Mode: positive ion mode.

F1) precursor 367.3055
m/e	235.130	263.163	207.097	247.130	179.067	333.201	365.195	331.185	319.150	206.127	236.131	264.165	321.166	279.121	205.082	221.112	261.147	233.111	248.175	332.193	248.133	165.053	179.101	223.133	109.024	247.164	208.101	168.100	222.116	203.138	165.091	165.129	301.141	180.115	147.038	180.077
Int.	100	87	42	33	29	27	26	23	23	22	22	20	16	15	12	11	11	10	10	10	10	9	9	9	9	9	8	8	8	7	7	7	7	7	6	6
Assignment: Tentative composition C18H40N4NaO2+. Another ion of the same compound would help confirm this. Much of the strong signal is not assigned to this ion. It comes off at 3.5 min.

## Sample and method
Species: Cyanobacteria
MS platform: maXis
Preparation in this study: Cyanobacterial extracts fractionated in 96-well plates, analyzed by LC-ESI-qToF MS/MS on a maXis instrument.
This injection: method: LC-ESI-qToF MS/MS, maXis
Title: Cyanobacteria
Accession: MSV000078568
